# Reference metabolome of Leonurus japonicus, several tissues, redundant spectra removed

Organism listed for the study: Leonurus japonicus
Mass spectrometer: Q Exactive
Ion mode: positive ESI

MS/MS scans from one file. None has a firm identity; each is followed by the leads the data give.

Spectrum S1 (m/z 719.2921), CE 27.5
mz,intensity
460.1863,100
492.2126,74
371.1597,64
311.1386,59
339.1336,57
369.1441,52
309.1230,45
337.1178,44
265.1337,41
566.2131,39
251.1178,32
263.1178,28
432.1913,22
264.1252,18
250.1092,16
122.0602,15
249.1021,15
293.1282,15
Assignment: Fragments with one fitting formula: 122.0602 C7H8NO+. Candidate ion formulas, none certain: C37H43N4O11+, score 0.12. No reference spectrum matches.

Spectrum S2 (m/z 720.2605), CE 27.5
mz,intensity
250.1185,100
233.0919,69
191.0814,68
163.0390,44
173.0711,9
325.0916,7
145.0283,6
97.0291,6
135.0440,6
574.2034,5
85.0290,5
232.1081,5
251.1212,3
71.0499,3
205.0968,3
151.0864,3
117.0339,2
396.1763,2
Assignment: Fragments with one fitting formula: 97.0291 C5H5O2+, 85.0290 C4H5O2+. No formula scored well. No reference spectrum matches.

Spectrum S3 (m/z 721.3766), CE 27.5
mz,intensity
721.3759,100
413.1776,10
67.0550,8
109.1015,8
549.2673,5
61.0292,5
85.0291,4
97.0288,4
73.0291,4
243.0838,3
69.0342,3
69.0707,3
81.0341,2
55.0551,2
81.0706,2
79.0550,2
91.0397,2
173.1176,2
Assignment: Fragments with one fitting formula: 173.1176 C9H17O3+, 109.1015 C8H13+, 97.0288 C5H5O2+, 85.0291 C4H5O2+, 81.0341 C5H5O+. No formula scored well. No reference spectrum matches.

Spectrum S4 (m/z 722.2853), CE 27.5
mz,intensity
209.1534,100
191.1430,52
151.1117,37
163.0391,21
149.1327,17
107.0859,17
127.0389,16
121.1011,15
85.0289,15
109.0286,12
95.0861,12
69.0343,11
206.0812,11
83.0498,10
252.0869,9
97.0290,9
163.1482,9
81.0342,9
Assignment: Candidate ion formulas, none certain: C31H48NO18+, score 0.52. If right, neutral C31H44O18, [M+NH4]+. Assuming C31H48NO18+: main product ions: 252.0869 C12H14NO5+, 209.1534 C13H21O2+, 206.0812 C11H12NO3+, 191.1430 C13H19O+, 163.1482 C12H19+, 163.0391 C9H7O3+, 151.1117 C10H15O+, 149.1327 C11H17+, 127.0389 C6H7O3+, 121.1011 C9H13+, 109.0286 C6H5O2+, 107.0859 C8H11+, 97.0290 C5H5O2+, 95.0861 C7H11+, 85.0289 C4H5O2+, 83.0498 C5H7O+, 81.0342 C5H5O+, 69.0343 C4H5O+. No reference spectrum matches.

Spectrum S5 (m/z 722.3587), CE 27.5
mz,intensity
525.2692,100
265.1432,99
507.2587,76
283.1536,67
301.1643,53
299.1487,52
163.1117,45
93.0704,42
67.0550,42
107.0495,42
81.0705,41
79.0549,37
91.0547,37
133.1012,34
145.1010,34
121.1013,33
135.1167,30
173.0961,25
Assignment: Candidate ion formulas, none certain: C33H56NO16+, score 0.60. If right, neutral C33H52O16, [M+NH4]+. Assuming C33H56NO16+: main product ions: 525.2692 C27H41O10+, 301.1643 C15H25O6+, 299.1487 C15H23O6+, 283.1536 C15H23O5+, 265.1432 C15H21O4+, 173.0961 C12H13O+, 163.1117 C11H15O+, 145.1010 C11H13+, 135.1167 C10H15+, 133.1012 C10H13+, 121.1013 C9H13+, 107.0495 C7H7O+, 93.0704 C7H9+, 91.0547 C7H7+, 81.0705 C6H9+, 79.0549 C6H7+, 67.0550 C5H7+. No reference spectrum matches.

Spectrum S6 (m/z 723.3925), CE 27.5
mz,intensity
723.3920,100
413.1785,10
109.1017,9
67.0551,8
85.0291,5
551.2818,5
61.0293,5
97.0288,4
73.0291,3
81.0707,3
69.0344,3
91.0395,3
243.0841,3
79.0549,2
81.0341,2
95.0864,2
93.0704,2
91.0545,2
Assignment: Fragments with one fitting formula: 109.1017 C8H13+, 97.0288 C5H5O2+, 93.0704 C7H9+, 91.0545 C7H7+, 91.0395 C3H7O3+, 85.0291 C4H5O2+, 81.0341 C5H5O+, 79.0549 C6H7+. Often a marker: 91.0545 (benzyl or tropylium); isomers are possible. No formula scored well. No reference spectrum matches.

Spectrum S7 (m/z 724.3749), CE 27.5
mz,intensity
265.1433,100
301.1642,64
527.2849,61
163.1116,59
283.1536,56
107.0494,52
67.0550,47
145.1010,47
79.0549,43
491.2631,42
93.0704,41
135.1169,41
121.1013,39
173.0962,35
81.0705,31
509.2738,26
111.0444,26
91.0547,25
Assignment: Fragments with one fitting formula: 163.1116 C11H15O+, 145.1010 C11H13+, 135.1169 C10H15+, 121.1013 C9H13+, 111.0444 C6H7O2+, 107.0494 C7H7O+, 93.0704 C7H9+, 91.0547 C7H7+, 81.0705 C6H9+, 79.0549 C6H7+. Often a marker: 91.0547 (benzyl or tropylium); isomers are possible. No formula scored well. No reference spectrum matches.

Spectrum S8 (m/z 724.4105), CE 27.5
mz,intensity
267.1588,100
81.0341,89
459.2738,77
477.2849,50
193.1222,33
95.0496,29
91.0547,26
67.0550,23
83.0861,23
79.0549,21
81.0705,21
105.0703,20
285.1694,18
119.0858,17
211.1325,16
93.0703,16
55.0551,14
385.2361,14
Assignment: Fragments with one fitting formula: 119.0858 C9H11+, 105.0703 C8H9+, 95.0496 C6H7O+, 93.0703 C7H9+, 91.0547 C7H7+, 83.0861 C6H11+, 81.0705 C6H9+, 81.0341 C5H5O+, 79.0549 C6H7+. Often a marker: 91.0547 (benzyl or tropylium); isomers are possible. No formula scored well. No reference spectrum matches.

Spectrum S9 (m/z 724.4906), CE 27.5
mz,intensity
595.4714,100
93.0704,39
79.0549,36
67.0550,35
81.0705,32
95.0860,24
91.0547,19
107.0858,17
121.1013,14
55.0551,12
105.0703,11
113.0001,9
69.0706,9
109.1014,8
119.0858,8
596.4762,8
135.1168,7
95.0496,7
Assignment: Best ion formula, uncertain: C40H71NO8P+.
Peak formulas, by exact mass: 55.0551: C4H7+ | 67.0550: C5H7+ | 69.0706: C5H9+ | 79.0549: C6H7+ | 81.0705: C6H9+ | 91.0547: C7H7+ | 93.0704: C7H9+ | 95.0496: C6H7O+ | 95.0860: C7H11+ | 105.0703: C8H9+ | 107.0858: C8H11+ | 109.1014: C8H13+ | 113.0001: CH6O4P+ | 119.0858: C9H11+ | 121.1013: C9H13+ | 135.1168: C10H15+

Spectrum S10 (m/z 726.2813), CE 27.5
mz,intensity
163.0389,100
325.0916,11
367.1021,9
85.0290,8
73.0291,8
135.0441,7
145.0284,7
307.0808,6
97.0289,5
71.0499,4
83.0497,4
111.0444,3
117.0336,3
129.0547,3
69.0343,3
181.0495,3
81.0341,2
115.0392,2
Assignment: Candidate ion formulas, none certain: C30H48NO19+, score 0.85. If right, neutral C30H44O19, [M+NH4]+. Assuming C30H48NO19+: fragment formulas: 367.1021 C17H19O9+, 325.0916 C15H17O8+, 307.0808 C15H15O7+, 163.0389 C9H7O3+, 145.0284 C9H5O2+, 135.0441 C8H7O2+, 97.0289 C5H5O2+, 85.0290 C4H5O2+, 73.0291 C3H5O2+, 71.0499 C4H7O+. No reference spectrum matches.

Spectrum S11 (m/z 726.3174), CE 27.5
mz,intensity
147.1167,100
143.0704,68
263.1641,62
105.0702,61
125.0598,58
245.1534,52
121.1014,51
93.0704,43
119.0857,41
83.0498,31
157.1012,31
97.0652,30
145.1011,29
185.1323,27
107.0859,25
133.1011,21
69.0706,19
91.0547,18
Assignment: Candidate ion formulas, none certain: C31H52NO18+, score 0.80. If right, neutral C31H48O18, [M+NH4]+. Assuming C31H52NO18+: main product ions: 263.1641 C16H23O3+, 245.1534 C16H21O2+, 185.1323 C14H17+, 157.1012 C12H13+, 147.1167 C11H15+, 145.1011 C11H13+, 143.0704 C7H11O3+, 133.1011 C10H13+, 125.0598 C7H9O2+, 121.1014 C9H13+, 119.0857 C9H11+, 107.0859 C8H11+, 105.0702 C8H9+, 97.0652 C6H9O+, 93.0704 C7H9+, 91.0547 C7H7+, 83.0498 C5H7O+, 69.0706 C5H9+. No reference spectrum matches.

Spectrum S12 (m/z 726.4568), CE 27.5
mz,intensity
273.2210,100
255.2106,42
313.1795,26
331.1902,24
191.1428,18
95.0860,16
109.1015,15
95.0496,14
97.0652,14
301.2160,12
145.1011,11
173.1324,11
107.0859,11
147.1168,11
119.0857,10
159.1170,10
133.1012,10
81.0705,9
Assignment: Fragments with one fitting formula: 173.1324 C13H17+, 159.1170 C12H15+, 147.1168 C11H15+, 145.1011 C11H13+, 133.1012 C10H13+, 119.0857 C9H11+, 109.1015 C8H13+, 107.0859 C8H11+, 97.0652 C6H9O+, 95.0860 C7H11+, 95.0496 C6H7O+, 81.0705 C6H9+. Candidate ion formulas, none certain: C42H64NO9+, score 0.40. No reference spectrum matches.

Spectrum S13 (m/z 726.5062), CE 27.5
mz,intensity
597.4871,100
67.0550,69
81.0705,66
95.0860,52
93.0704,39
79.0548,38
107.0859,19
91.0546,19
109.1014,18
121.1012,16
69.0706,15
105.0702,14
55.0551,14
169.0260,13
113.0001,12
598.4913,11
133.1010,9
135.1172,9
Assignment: Composition C40H73NO8P+; not identified further. Likely class: Glycerophospholipids.
Peak formulas, by exact mass: 55.0551: C4H7+ | 67.0550: C5H7+ | 69.0706: C5H9+ | 79.0548: C6H7+ | 81.0705: C6H9+ | 91.0546: C7H7+ | 93.0704: C7H9+ | 95.0860: C7H11+ | 105.0702: C8H9+ | 107.0859: C8H11+ | 109.1014: C8H13+ | 113.0001: CH6O4P+ | 121.1012: C9H13+ | 133.1010: C10H13+ | 135.1172: C10H15+ | 169.0260: C4H10O5P+

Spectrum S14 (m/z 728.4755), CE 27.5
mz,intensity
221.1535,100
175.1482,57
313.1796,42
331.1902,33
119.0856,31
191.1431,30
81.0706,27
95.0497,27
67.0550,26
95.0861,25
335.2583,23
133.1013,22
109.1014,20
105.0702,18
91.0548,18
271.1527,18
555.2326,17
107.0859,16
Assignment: Ion C42H66NO9+, likely [M+NH4]+ of C42H62O9; structure open.
Peak formulas, by exact mass: 67.0550: C5H7+ | 81.0706: C6H9+ | 91.0548: C7H7+ | 95.0497: C6H7O+ | 95.0861: C7H11+ | 105.0702: C8H9+ | 107.0859: C8H11+ | 109.1014: C8H13+ | 119.0856: C9H11+ | 133.1013: C10H13+ | 175.1482: C13H19+ | 191.1431: C13H19O+ | 221.1535: C14H21O2+ | 313.1796: C20H25O3+ | 331.1902: C20H27O4+ | 335.2583: C21H35O3+

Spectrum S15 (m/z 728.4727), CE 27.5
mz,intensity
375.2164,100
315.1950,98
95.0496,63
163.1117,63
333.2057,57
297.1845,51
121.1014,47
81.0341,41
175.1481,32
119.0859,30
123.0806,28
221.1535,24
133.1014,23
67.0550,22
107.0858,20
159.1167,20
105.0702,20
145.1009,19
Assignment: Ion C42H66NO9+, likely [M+NH4]+ of C42H62O9; structure open.
Peak formulas, by exact mass: 67.0550: C5H7+ | 81.0341: C5H5O+ | 95.0496: C6H7O+ | 105.0702: C8H9+ | 107.0858: C8H11+ | 119.0859: C9H11+ | 121.1014: C9H13+ | 123.0806: C8H11O+ | 133.1014: C10H13+ | 145.1009: C11H13+ | 159.1167: C12H15+ | 163.1117: C11H15O+ | 175.1481: C13H19+ | 221.1535: C14H21O2+ | 297.1845: C20H25O2+ | 315.1950: C20H27O3+ | 333.2057: C20H29O4+ | 375.2164: C22H31O5+

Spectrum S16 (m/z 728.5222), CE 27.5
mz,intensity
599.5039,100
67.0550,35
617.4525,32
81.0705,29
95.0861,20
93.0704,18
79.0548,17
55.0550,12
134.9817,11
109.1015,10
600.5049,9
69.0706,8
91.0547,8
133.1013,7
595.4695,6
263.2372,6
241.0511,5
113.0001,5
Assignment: Ion C40H75NO8P+, likely [M+NH4]+ of C40H71O8P; structure open.
Peak formulas, by exact mass: 55.0550: C4H7+ | 67.0550: C5H7+ | 69.0706: C5H9+ | 79.0548: C6H7+ | 81.0705: C6H9+ | 91.0547: C7H7+ | 93.0704: C7H9+ | 95.0861: C7H11+ | 109.1015: C8H13+ | 113.0001: CH6O4P+ | 133.1013: C10H13+ | 263.2372: C18H31O+ | 595.4695: C32H68O7P+ (loss of C8H7NO) | 599.5039: C39H67O4+ (loss of CH8NO4P)

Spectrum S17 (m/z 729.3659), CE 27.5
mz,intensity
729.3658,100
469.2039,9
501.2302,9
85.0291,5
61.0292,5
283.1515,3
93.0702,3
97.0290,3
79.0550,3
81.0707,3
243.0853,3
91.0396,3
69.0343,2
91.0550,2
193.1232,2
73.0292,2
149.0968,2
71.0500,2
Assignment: Fragments with one fitting formula: 149.0968 C10H13O+, 97.0290 C5H5O2+, 93.0702 C7H9+, 91.0396 C3H7O3+. No formula scored well. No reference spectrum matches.

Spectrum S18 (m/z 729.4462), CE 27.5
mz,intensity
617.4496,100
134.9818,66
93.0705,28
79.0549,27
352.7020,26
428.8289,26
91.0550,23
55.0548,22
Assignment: Fragments with one fitting formula: 93.0705 C7H9+, 55.0548 C4H7+. No formula scored well. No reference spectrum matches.

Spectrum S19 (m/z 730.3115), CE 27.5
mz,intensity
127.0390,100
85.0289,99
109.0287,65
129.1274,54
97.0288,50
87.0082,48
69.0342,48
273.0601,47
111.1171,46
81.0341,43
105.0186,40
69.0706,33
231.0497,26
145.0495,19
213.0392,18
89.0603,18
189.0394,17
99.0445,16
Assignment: Fragments with one fitting formula: 129.1274 C8H17O+, 127.0390 C6H7O3+, 111.1171 C8H15+, 109.0287 C6H5O2+, 105.0186 C3H5O4+, 99.0445 C5H7O2+, 97.0288 C5H5O2+, 89.0603 C4H9O2+, 87.0082 C3H3O3+, 85.0289 C4H5O2+, 81.0341 C5H5O+. Often a marker: 89.0603 (polyethylene glycol unit); isomers are possible. No formula scored well. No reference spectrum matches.

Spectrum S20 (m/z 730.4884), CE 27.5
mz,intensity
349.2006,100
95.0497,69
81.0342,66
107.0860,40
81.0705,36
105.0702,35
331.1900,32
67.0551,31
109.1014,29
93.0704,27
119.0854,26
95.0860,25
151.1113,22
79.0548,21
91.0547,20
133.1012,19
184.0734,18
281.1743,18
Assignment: Ion C42H68NO9+, likely [M+NH4]+ of C42H64O9; structure open.
Peak formulas, by exact mass: 67.0551: C5H7+ | 79.0548: C6H7+ | 81.0342: C5H5O+ | 81.0705: C6H9+ | 91.0547: C7H7+ | 93.0704: C7H9+ | 95.0497: C6H7O+ | 95.0860: C7H11+ | 105.0702: C8H9+ | 107.0860: C8H11+ | 109.1014: C8H13+ | 119.0854: C9H11+ | 133.1012: C10H13+ | 151.1113: C10H15O+ | 184.0734: C9H12O4+• | 281.1743: C16H25O4+ | 331.1900: C20H27O4+ | 349.2006: C20H29O5+

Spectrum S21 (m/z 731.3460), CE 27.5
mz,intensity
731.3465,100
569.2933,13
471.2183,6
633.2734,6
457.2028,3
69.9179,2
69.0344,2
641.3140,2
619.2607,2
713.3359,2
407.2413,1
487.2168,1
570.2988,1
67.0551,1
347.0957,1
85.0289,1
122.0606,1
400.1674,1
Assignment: Best ion formula, uncertain: C33H56NaO16+.
Peak formulas, by exact mass: 67.0551: C5H7+ | 69.0344: C4H5O+ | 85.0289: C4H5O2+ | 347.0957: C12H20NaO10+ | 407.2413: C21H36NaO6+ | 569.2933: C27H46NaO11+ (loss of C6H10O5) | 619.2607: C28H43O15+ (loss of C5H13NaO) | 633.2734: C27H46NaO15+ (loss of C6H10O) | 641.3140: C30H50NaO13+ (loss of C3H6O3) | 713.3359: C33H54NaO15+ (loss of H2O) | 731.3465: C33H56NaO16+ (precursor)

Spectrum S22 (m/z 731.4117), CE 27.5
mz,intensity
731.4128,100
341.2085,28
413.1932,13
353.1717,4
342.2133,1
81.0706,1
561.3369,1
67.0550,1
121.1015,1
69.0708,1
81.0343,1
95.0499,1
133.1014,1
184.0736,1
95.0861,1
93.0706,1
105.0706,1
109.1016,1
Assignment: Best ion formula, uncertain: C39H59N2O11+.
Structure candidates for C39H55NO11 [M+NH4]+, most likely first: CC(=O)OC1CC2CC3C(CO)C(OC(=O)CC(c4ccccc4)N(C)C)CC(OC(C)=O)C3(C)C(OC(C)=O)C(OC(C)=O)C(=C1C)C2(C)C: 14% | none of these: 86%
Peak formulas, by exact mass: 81.0706: C6H9+ | 341.2085: C17H29N2O5+ | 353.1717: C17H25N2O6+ | 413.1932: C19H29N2O8+ | 731.4128: C39H59N2O11+ (precursor)

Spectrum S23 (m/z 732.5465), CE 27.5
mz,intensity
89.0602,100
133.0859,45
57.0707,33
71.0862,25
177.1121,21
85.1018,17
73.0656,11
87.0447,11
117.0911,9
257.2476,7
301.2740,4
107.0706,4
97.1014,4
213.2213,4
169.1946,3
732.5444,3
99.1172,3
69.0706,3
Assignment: Ion C36H78NO13+, likely [M+NH4]+ of C36H74O13; structure open. Likely class: Organooxygen compounds.
Structure candidates for C36H74O13 [M+NH4]+, most likely first: CCCCCCCCCCCCOCCOCCOCCOCCOCCOCCOCCOCCOCCOCCOCCOCCO: 46% | none of these: 54%
Peak formulas, by exact mass: 57.0707: C4H9+ | 71.0862: C5H11+ | 73.0656: C4H9O+ | 85.1018: C6H13+ | 87.0447: C4H7O2+ | 89.0602: C4H9O2+ | 117.0911: C6H13O2+ | 133.0859: C6H13O3+ | 177.1121: C8H17O4+ | 257.2476: C16H33O2+ | 301.2740: C18H37O3+ | 732.5444: C36H78NO13+ (precursor)

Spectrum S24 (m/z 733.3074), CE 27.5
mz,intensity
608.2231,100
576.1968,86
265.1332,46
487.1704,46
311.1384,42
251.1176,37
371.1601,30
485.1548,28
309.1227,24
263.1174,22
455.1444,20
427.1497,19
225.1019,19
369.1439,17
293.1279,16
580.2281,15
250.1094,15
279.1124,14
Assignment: No formula scored well. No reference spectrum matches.

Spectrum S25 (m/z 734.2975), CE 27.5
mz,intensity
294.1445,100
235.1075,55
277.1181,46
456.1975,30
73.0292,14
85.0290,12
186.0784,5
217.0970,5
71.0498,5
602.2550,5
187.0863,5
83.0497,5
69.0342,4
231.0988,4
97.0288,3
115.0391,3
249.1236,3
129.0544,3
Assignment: Fragments with one fitting formula: 85.0290 C4H5O2+. Candidate ion formulas, none certain: C27H54NNaO18P+, score 0.19. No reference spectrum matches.
